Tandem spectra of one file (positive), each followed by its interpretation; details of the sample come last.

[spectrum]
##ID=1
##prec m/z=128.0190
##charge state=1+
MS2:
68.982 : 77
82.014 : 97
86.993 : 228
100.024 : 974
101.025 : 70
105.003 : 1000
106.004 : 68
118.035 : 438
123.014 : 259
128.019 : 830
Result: Reads as magnesium adduct ion (MgC3H6NO3+). It comes off at 0.2 min.

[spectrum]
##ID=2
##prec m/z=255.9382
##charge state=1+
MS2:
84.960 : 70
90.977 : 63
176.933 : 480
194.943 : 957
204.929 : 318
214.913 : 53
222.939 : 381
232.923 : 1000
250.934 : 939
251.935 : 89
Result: Likely inorganic or metal-containing ion. It comes off at 0.2 min.

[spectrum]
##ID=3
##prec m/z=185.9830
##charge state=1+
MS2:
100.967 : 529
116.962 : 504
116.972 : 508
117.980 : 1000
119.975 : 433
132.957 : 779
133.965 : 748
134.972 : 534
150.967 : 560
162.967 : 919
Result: Likely inorganic or metal-containing ion. It comes off at 0.2 min.

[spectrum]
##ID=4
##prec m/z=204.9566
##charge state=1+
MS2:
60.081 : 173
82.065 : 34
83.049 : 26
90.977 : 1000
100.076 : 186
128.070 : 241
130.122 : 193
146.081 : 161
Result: Likely inorganic or metal-containing ion. A better scan would help confirm this. It comes off at 0.3 min.

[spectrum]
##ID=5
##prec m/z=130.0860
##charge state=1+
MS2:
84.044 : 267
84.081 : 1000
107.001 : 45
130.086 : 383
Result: Neutral losses: CH2O2 to 84.081, C2H6O to 84.044. Peaks explained: 84.081 C5H10N+, 84.044 C4H6NO+. [M+H]+ of C6H11NO2; best candidate, uncertain: Pipecolic acid, O=C(O)C1CCCCN1. It comes off at 0.3 min.
Ranked candidates for C6H11NO2 [M+H]+: Pipecolic acid, O=C(O)C1CCCCN1: 0.69 | none of these: 0.31

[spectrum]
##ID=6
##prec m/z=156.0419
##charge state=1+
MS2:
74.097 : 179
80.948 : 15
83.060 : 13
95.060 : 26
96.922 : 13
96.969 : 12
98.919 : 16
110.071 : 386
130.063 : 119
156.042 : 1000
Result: Likely inorganic or metal-containing ion. A better scan would help confirm this. It comes off at 0.3 min.

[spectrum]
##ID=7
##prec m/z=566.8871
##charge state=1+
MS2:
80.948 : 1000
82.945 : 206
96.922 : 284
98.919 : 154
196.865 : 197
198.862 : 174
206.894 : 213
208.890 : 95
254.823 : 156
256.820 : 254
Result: Likely inorganic or metal-containing ion. It comes off at 0.3 min.

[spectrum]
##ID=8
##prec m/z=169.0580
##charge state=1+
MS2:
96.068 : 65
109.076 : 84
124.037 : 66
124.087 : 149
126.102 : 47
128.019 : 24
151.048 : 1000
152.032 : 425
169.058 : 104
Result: Neutral losses: NH3 to 152.032, H2O to 151.048. Peaks explained: 152.032 C5H7NNaO3+, 151.048 C5H8N2NaO2+, 124.037 C4H7NNaO2+. [M+Na]+ of C5H10N2O3, probably Glutamine, NC(=O)CCC(N)C(=O)O. Likely class: Carboxylic acids and derivatives. It comes off at 0.3 min.
Ranked candidates for C5H10N2O3 [M+Na]+: Glutamine, NC(=O)CCC(N)C(=O)O: 0.82 | none of these: 0.18

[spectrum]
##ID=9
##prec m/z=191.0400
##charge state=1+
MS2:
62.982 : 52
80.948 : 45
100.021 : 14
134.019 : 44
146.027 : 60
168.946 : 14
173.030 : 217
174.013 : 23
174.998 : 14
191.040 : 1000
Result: Neutral losses: NH3 to 174.013, H2O to 173.030. No formula scored well. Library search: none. It comes off at 0.3 min.

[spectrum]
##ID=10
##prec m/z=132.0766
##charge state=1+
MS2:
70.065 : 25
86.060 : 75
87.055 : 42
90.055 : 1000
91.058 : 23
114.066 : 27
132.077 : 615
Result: Main product ions: 90.055 C3H8NO2+, 87.055 C3H7N2O+. [M+H]+ of C4H9N3O2, probably Creatine, CN(CC(=O)O)C(=N)N. Likely class: Carboxylic acids and derivatives. It comes off at 0.3 min.
Ranked candidates for C4H9N3O2 [M+H]+: Creatine, CN(CC(=O)O)C(=N)N: 0.89 | none of these: 0.11

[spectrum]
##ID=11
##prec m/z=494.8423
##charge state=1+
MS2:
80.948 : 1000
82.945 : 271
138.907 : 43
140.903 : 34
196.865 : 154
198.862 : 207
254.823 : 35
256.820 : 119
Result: Likely inorganic or metal-containing ion. It comes off at 0.3 min.

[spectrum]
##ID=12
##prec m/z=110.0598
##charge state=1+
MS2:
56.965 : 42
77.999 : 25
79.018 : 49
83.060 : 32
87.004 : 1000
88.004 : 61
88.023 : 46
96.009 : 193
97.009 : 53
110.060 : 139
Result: Ion formula probably C6H8NO+. The call may need more than this one scan. Much of the strong signal is not assigned to this ion. It comes off at 0.4 min.

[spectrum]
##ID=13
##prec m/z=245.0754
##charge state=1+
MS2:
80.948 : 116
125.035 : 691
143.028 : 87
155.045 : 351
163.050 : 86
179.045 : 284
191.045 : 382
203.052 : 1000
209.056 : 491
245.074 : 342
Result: No formula scored well. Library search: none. It comes off at 0.4 min.

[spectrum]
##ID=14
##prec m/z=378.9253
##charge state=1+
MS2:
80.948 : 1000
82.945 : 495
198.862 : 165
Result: Likely inorganic or metal-containing ion. It comes off at 0.4 min.

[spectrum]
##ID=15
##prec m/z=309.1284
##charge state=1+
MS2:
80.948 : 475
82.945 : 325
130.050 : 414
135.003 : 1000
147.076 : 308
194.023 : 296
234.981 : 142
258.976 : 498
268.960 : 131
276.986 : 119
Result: Neutral losses: C6H10O5 to 147.076. The ion is C11H21N2O8+. A better scan would help confirm this. Much of the strong signal is not assigned to this ion. It comes off at 0.4 min.

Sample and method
Species: Homo sapiens
Mass spectrometer: Q Exactive
Study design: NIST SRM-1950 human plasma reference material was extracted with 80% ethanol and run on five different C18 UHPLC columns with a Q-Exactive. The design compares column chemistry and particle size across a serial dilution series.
Run details: material: serum (NIST SRM 1950); dose: dilution factor 5; extract: 80% ethanol; method: Luna 1.6 um C18 Polar
Project: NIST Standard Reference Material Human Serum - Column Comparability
